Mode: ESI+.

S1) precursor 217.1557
70.0655 204
72.0812 513 C4H10N+
86.0966 10000 C5H12N+
97.0650 323
99.0442 490 C5H7O2+
104.0706 237
111.0806 303
139.0755 266
143.0706 376
144.0810 1142
146.1178 297
165.0914 381
181.0861 975
182.0900 215
183.1018 1305
199.0967 364
217.1557 223 C10H21N2O3+ precursor
Tentative composition C10H21N2O3+. Retention 1.7 min.

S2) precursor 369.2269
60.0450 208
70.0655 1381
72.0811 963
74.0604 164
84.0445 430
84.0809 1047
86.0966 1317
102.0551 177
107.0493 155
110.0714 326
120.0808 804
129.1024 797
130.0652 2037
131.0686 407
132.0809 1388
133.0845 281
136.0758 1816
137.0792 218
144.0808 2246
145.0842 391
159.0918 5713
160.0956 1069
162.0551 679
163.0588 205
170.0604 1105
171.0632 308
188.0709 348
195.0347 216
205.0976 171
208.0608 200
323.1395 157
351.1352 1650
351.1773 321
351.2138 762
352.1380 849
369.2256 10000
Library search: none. Formula: undetermined. Small ions: 159.0918 C10H11N2+, 144.0808 C10H10N+, 132.0809 C9H10N+, 130.0652 C9H8N+, 120.0808 C8H10N+, 86.0966 C5H12N+, 84.0809 C5H10N+, 84.0445 C4H6NO+, 72.0811 C4H10N+, 70.0655 C4H8N+. Retention 2.2 min.

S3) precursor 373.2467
60.0449 220
69.0703 252
70.0655 359
84.0446 466 C4H6NO+
84.0809 232
86.0966 10000 C5H12N+
131.1179 1724 C6H15N2O+
132.1019 600 C6H14NO2+
196.1443 210
197.1285 781 C10H17N2O2+
208.0970 405
215.1396 246
225.1236 919 C11H17N2O3+
242.1500 3550 C11H20N3O3+
243.1333 989 C11H19N2O4+
260.1604 452 C11H22N3O4+
Tentatively Gln-Leu-Ile, CCC(C)C(NC(=O)C(CC(C)C)NC(=O)C(N)CCC(N)=O)C(=O)O or a related isomer (C17H32N4O5, [M+H]+). Likely class: Carboxylic acids and derivatives. Retention 2.3 min.

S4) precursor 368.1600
60.0450 229
70.0655 1711 C4H8N+
72.0812 815 C4H10N+
74.0603 271
84.0446 515 C4H6NO+
84.0810 1248 C5H10N+
85.0399 219
86.0966 2223 C5H12N+
87.0554 263
110.0714 484 C5H8N3+
119.0493 277
120.0809 2632 C8H10N+
121.0841 211
129.1023 1187 C6H13N2O+
130.0652 3711 C9H8N+
130.0863 212
132.0809 2408 C9H10N+
136.0758 4070 C8H10NO+
137.0795 221
144.0809 3870 C10H10N+
146.0600 208
159.0919 10000 C10H11N2+
160.0759 275
160.0959 366
162.0552 1116 C9H8NO2+
170.0601 2048 C11H8NO+
173.1288 377
188.0708 1267 C11H10NO2+
201.1234 364
205.0970 655 C11H13N2O2+
323.1398 261
351.1345 3887 C20H19N2O4+ loss of NH3
351.1747 213
351.2152 237
352.1376 336
Tentatively Tryptophyltyrosine, NC(Cc1c[nH]c2ccccc12)C(=O)NC(Cc1ccc(O)cc1)C(=O)O or a related isomer (C20H21N3O4, [M+H]+). Retention 2.2 min.
Possible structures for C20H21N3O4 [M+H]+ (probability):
- 0.69 Tryptophyltyrosine, NC(Cc1c[nH]c2ccccc12)C(=O)NC(Cc1ccc(O)cc1)C(=O)O
- 0.04 YW dipeptide, NC(Cc1ccc(O)cc1)C(=O)NC(Cc1c[nH]c2ccccc12)C(=O)O
- 0.27 none of these

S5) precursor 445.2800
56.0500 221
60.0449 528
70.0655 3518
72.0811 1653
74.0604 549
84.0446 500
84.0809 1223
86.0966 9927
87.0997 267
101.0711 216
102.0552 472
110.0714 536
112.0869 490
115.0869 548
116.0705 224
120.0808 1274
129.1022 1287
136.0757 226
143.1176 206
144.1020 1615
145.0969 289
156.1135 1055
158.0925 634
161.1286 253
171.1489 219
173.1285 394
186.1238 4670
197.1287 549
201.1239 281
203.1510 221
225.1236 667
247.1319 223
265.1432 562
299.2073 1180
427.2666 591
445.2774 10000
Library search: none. Tentative formulas, best first: C24H37N4O4+ (score 0.40, explains 97%). Small ions: 120.0808 C8H10N+, 115.0869 C5H11N2O+, 86.0966 C5H12N+, 84.0809 C5H10N+, 84.0446 C4H6NO+, 74.0604 C3H8NO+, 72.0811 C4H10N+, 70.0655 C4H8N+, 60.0449 C2H6NO+. Retention 2.2 min.

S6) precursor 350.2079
69.0702 343
70.0656 407 C4H8N+
72.0811 228
84.0810 282
86.0966 10000 C5H12N+
120.0809 1825 C8H10N+
123.1169 278
143.0943 395
145.0493 201
151.0392 279
157.1338 4009 C8H17N2O+
166.0864 3018 C9H12NO2+
185.1286 3127 C9H17N2O2+
191.1176 221
202.1075 560 C9H16NO4+
207.0654 239
237.1237 1649 C12H17N2O3+
243.1465 402
250.1538 220
[M+H]+ of C18H27N3O4; probably Ile-Ala-Phe, CCC(C)C(N)C(=O)NC(C)C(=O)NC(Cc1ccccc1)C(=O)O or a near isomer. Likely class: Polypeptides. Retention 2.4 min.
Possible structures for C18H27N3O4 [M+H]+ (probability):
- 0.72 Ile-Ala-Phe, CCC(C)C(N)C(=O)NC(C)C(=O)NC(Cc1ccccc1)C(=O)O
- 0.06 Leu-Ala-Phe, CC(C)CC(N)C(=O)NC(C)C(=O)NC(Cc1ccccc1)C(=O)O
- 0.22 none of these

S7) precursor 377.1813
56.0500 634 C3H6N+
70.0655 2932 C4H8N+
72.0811 1160 C4H10N+
74.0604 3711 C3H8NO+
84.0446 1798 C4H6NO+
84.0810 1078 C5H10N+
85.0398 2421 C3H5N2O+
86.0966 3274 C5H12N+
101.0711 1200 C4H9N2O+
110.0713 831 C5H8N3+
116.0706 529 C5H10NO2+
118.0651 414 C8H8N+
120.0809 454 C8H10N+
129.0659 9209 C5H9N2O2+
129.1023 888 C6H13N2O+
130.0649 1307 C9H8N+
132.0809 6123 C9H10N+
137.0599 526 C8H9O2+
143.0818 425 C6H11N2O2+
144.0810 735 C10H10N+
150.0583 403
158.0829 1298
159.0921 3572 C10H11N2+
170.0603 662 C11H8NO+
173.1290 822 C8H17N2O2+
176.0918 1024 C7H14NO4+
187.0868 6055 C11H11N2O+
197.1073 466 C13H13N2+
215.1186 406 C13H15N2O+
216.1130 486 C12H14N3O+
243.1130 615 C14H15N2O2+
259.1077 1910 C14H15N2O3+
260.1393 10000 C14H18N3O2+
261.1431 601
276.1338 864 C14H18N3O3+
288.1340 5933 C15H18N3O3+ loss of C3H7NO2
Tentatively CC(NC(=O)C(Cc1c[nH]c2ccccc12)NC(=O)C(N)C(C)O)C(=O)O or a related isomer (C18H24N4O5, [M+H]+). Retention 1.8 min.
Possible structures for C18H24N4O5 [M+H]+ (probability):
- 0.56 CC(NC(=O)C(Cc1c[nH]c2ccccc12)NC(=O)C(N)C(C)O)C(=O)O
- 0.44 none of these

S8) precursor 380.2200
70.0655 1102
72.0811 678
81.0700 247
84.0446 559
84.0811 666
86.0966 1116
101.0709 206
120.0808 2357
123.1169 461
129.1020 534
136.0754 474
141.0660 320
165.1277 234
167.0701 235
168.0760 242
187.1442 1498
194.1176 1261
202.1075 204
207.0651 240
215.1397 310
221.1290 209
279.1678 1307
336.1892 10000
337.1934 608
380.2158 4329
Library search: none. Formula: undetermined. Small ions: 120.0808 C8H10N+, 86.0966 C5H12N+, 84.0811 C5H10N+, 84.0446 C4H6NO+, 72.0811 C4H10N+, 70.0655 C4H8N+. Retention 2.5 min.

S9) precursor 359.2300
69.0702 210
70.0655 1024 C4H8N+
72.0811 472 C4H10N+
84.0809 339
86.0966 10000 C5H12N+
87.0554 250
116.0707 303
120.0808 436 C8H10N+
129.1023 241
132.1020 491 C6H14NO2+
141.1020 418 C7H13N2O+
155.1179 259
166.0864 442 C9H12NO2+
183.1129 1274 C9H15N2O2+
187.1079 384
200.1394 859 C9H18N3O2+
201.1234 1267 C9H17N2O3+
211.1078 729 C10H15N2O3+
212.0918 640 C10H14NO4+
213.1234 309
228.1345 1782 C10H18N3O3+
229.1183 1362 C10H17N2O4+
246.1448 761 C10H20N3O4+
247.1285 317
296.1965 529 C15H26N3O3+ loss of CH5NO2
Tentatively Leu-Asn-Ile, CCC(C)C(NC(=O)C(CC(N)=O)NC(=O)C(N)CC(C)C)C(=O)O or a related isomer (C16H30N4O5, [M+H]+). Retention 2.3 min.
Possible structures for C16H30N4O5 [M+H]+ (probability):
- 0.17 Leu-Asn-Ile, CCC(C)C(NC(=O)C(CC(N)=O)NC(=O)C(N)CC(C)C)C(=O)O
- 0.12 Ile-Asn-Ile, CCC(C)C(N)C(=O)NC(CC(N)=O)C(=O)NC(C(=O)O)C(C)CC
- 0.07 Ile-Asn-Leu, CCC(C)C(N)C(=O)NC(CC(N)=O)C(=O)NC(CC(C)C)C(=O)O
- 0.06 Leu-Asn-Leu, CC(C)CC(N)C(=O)NC(CC(N)=O)C(=O)NC(CC(C)C)C(=O)O
- 0.58 none of these

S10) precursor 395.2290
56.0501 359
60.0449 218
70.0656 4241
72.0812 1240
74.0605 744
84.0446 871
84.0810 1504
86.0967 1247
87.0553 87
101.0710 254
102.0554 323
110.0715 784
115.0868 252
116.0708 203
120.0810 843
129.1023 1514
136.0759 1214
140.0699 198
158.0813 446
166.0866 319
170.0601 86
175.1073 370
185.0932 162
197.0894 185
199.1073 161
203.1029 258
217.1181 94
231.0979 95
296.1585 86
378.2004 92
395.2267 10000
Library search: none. Tentative formulas, best first: C19H31N4O5+ (score 0.77, explains 100%). If right, neutral C19H30N4O5, [M+H]+. Assuming C19H31N4O5+: fragment formulas: 203.1029 C8H15N2O4+, 197.0894 C4H13N4O5+, 175.1073 C7H15N2O3+, 166.0866 C9H12NO2+, 158.0813 C7H12NO3+, 140.0699 C7H10NO2+, 136.0759 C8H10NO+, 129.1023 C6H13N2O+, 120.0810 C8H10N+, 116.0708 C5H10NO2+, 115.0868 C5H11N2O+, 110.0715 C5H8N3+, 102.0554 C4H8NO2+, 101.0710 C4H9N2O+, 86.0967 C5H12N+, 84.0810 C5H10N+, 84.0446 C4H6NO+, 74.0605 C3H8NO+, 72.0812 C4H10N+, 70.0656 C4H8N+, 60.0449 C2H6NO+, 56.0501 C3H6N+. Retention 1.6 min.

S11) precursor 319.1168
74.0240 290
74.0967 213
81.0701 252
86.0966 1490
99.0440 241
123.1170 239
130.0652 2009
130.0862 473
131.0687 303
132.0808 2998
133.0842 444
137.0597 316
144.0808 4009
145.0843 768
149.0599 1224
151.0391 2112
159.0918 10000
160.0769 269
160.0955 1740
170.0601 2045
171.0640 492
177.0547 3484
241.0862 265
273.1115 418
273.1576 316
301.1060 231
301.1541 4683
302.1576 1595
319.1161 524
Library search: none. Formula: undetermined. Small ions: 159.0918 C10H11N2+, 144.0808 C10H10N+, 132.0808 C9H10N+, 130.0652 C9H8N+, 86.0966 C5H12N+. Retention 2.5 min.

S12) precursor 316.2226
55.0548 345
60.0449 585 C2H6NO+
70.0655 1475 C4H8N+
72.0811 10000 C4H10N+
73.0844 225
84.0810 646 C5H10N+
86.0966 2233 C5H12N+
87.0555 234
102.0915 835 C5H12NO+
110.0714 385
116.0707 1549 C5H10NO2+
118.0863 277
120.0809 311
123.1167 242
129.1022 616 C6H13N2O+
167.0706 225
171.1494 6641 C9H19N2O+
172.1529 266
173.1288 1351 C8H17N2O2+
182.0579 221
185.0803 254
194.0575 744
197.0809 529
199.1442 2979 C10H19N2O2+
199.1810 231
209.0806 551
217.1550 708 C10H21N2O3+ loss of C5H9NO
263.0916 332
Tentatively CC(C)C(N)C(=O)NC(C(=O)NC(C(=O)O)C(C)C)C(C)C or a related isomer (C15H29N3O4, [M+H]+). Retention 1.6 min.
Possible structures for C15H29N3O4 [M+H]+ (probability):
- 0.69 CC(C)C(N)C(=O)NC(C(=O)NC(C(=O)O)C(C)C)C(C)C
- 0.31 none of these

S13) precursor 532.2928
56.0501 210
60.0561 377
69.0703 393
70.0655 2720 C4H8N+
72.0811 832 C4H10N+
74.0604 219
84.0446 380
84.0809 734 C5H10N+
86.0966 10000 C5H12N+
87.0999 231
98.0603 209
104.0529 468 C4H10NS+
110.0714 724 C5H8N3+
112.0869 490 C5H10N3+
114.0662 668 C4H8N3O+
115.0867 421 C5H11N2O+
116.0707 1923 C5H10NO2+
120.0808 1016 C8H10N+
129.1022 836 C6H13N2O+
146.0634 456 C6H12NOS+
157.1341 392
158.0924 1038 C6H12N3O2+
173.1287 432 C8H17N2O2+
174.0588 230
175.1193 2128 C6H15N4O2+
185.1290 369
186.1247 226
201.1233 335
229.1301 995 C9H17N4O3+
230.1138 217
263.1393 728 C14H19N2O3+
287.1424 671
342.2129 264
532.2916 4561 C22H42N7O6S+ precursor
Tentative composition C22H42N7O6S+. This scan alone may not settle the call. Retention 2.0 min.

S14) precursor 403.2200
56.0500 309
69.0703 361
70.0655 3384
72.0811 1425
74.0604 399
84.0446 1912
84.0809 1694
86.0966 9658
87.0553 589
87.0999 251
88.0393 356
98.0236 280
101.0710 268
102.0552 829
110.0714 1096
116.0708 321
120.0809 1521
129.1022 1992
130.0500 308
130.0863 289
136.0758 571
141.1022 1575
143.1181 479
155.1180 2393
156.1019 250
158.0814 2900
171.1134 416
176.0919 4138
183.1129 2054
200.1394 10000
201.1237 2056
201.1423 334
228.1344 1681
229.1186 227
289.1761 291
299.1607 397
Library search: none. Formula: undetermined. Neutral losses: C8H13NO5 to 200.1394. Small ions: 120.0809 C8H10N+, 102.0552 C4H8NO2+, 87.0553 C3H7N2O+, 86.0966 C5H12N+, 84.0809 C5H10N+, 84.0446 C4H6NO+, 72.0811 C4H10N+, 70.0655 C4H8N+. Retention 2.1 min.

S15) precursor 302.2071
55.0548 525 C4H7+
56.0501 233
69.0702 396
70.0655 5610 C4H8N+
72.0812 7393 C4H10N+
84.0446 545 C4H6NO+
84.0810 1926 C5H10N+
86.0602 251
86.0966 7148 C5H12N+
95.0493 415 C6H7O+
95.0856 266
99.0442 343
110.0714 906 C5H8N3+
114.0551 234
116.0708 247
118.0863 425 C5H12NO2+
120.0808 742 C8H10N+
125.0600 266
129.1022 938 C6H13N2O+
132.1020 1368 C6H14NO2+
136.0760 320
137.0599 6582 C8H9O2+
143.1181 10000 C7H15N2O+
144.1212 283
151.0756 243
157.1338 1575 C8H17N2O+
171.1130 3442 C8H15N2O2+
175.1193 240
185.1290 984 C9H17N2O2+
188.0708 470
189.1235 1042 C8H17N2O3+
205.0982 381
231.1706 245
249.1131 247
267.1237 308
271.0956 326
Likely formula C14H27N3O4 ([M+H]+, ion C14H28N3O4+). Retention 1.8 min.
Possible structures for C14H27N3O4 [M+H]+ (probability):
- 0.18 Ala-Val-Leu, CC(C)CC(NC(=O)C(NC(=O)C(C)N)C(C)C)C(=O)O
- 0.09 Ala-Val-Ile, CCC(C)C(NC(=O)C(NC(=O)C(C)N)C(C)C)C(=O)O
- 0.73 none of these

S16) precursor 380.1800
55.0548 451 C4H7+
60.0449 204
70.0655 1665 C4H8N+
72.0811 10000 C4H10N+
73.0845 254
74.0603 222
84.0446 458 C4H6NO+
84.0810 1649 C5H10N+
86.0966 2712 C5H12N+
88.0394 425 C3H6NO2+
102.0551 258
110.0714 770 C5H8N3+
120.0809 3623 C8H10N+
127.0869 265
129.1023 1411 C6H13N2O+
136.0757 567 C8H10NO+
143.1179 471 C7H15N2O+
166.0864 2944 C9H12NO2+
169.0973 1951 C8H13N2O2+
175.0867 218
186.1236 287
187.1077 2949 C8H15N2O3+
200.0712 243
215.1030 2527 C9H15N2O4+
221.0929 210
235.1079 828 C12H15N2O3+
246.0764 441 C13H12NO4+
263.1015 316
281.1129 1597 C13H17N2O5+ loss of C5H9NO
380.1754 387
Tentatively Val-Asp-Phe, CC(C)C(N)C(=O)NC(CC(=O)O)C(=O)NC(Cc1ccccc1)C(=O)O or a related isomer (C18H25N3O6, [M+H]+). Retention 2.1 min.
Possible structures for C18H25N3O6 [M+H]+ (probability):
- 0.58 Val-Asp-Phe, CC(C)C(N)C(=O)NC(CC(=O)O)C(=O)NC(Cc1ccccc1)C(=O)O
- 0.42 none of these

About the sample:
Organism: Homo sapiens
Mass spectrometer: Q Exactive
Study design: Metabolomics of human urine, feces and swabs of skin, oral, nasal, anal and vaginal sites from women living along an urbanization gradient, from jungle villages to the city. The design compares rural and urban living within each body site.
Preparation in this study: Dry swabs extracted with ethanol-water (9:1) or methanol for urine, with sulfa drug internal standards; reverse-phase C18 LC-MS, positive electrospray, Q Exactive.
Material: vagina
Clinical group: healthy
Method: C18 positive ESI, Q Exactive
Extract: ethanol-water (9:1)
Title: Amerindians UrbanizationGradient
